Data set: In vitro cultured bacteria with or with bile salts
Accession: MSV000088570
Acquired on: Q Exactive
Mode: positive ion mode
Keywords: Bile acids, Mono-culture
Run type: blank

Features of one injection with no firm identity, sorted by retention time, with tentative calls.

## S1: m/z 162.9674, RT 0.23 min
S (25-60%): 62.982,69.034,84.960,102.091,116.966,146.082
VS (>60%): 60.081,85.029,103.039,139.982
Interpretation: Reads as inorganic or metal-containing ion. This scan alone may not settle the call. Confidence 0.78.

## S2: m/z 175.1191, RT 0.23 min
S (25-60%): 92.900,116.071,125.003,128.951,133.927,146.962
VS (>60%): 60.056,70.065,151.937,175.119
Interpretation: [M+H]+ of C6H14N4O2; a weak lead is Arginine, NC(N)=NCCCC(N)C(=O)O or something close to it. Much of the strong signal is not assigned to this ion.

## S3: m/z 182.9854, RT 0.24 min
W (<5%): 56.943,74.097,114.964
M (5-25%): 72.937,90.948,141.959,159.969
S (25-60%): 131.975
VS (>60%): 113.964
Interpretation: Reads as inorganic or metal-containing ion. Confidence 0.80.

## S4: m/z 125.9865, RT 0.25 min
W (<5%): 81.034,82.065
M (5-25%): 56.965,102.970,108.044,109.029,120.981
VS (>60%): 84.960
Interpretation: Likely calcium adduct ion: CaC3H4NO2+. Confidence 0.65.

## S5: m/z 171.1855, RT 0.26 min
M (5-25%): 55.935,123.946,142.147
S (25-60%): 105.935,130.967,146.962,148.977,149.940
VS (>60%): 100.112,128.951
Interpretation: Likely formula C10H22N2 ([M+H]+, ion C10H23N2+). Much of the strong signal is not assigned to this ion.

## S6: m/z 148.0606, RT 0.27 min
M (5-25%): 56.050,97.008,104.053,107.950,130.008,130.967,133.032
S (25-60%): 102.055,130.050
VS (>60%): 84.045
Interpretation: Likely formula C5H9NO4 ([M+H]+, ion C5H10NO4+). Class: Carboxylic acids and derivatives. Confidence 0.82.
Fragment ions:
56.050: C3H6N+ (loss of C2H4O4)
84.045: C4H6NO+ (loss of CH2O2 + H2O)
102.055: C4H8NO2+ (loss of CH2O2)
130.050: C5H8NO3+ (loss of H2O)
Chance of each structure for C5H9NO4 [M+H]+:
glutamic acid, NC(CCC(=O)O)C(=O)O 34%
4-Hydroxyglutamate semialdehyde, NC(CC(O)C=O)C(=O)O 11%
threo-beta-Methylaspartic acid, CC(C(=O)O)C(N)C(=O)O 9%
not listed 46%

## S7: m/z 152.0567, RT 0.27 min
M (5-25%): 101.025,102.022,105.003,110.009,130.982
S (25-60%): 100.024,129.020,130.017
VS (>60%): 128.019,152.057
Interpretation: Ion formula C5H6N5O+; adduct and structure open. Much of the strong signal is not assigned to this ion.

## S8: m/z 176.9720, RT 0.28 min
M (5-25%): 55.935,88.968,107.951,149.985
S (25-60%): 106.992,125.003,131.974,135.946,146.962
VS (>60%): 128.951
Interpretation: Reads as inorganic or metal-containing ion. Confidence 0.80.
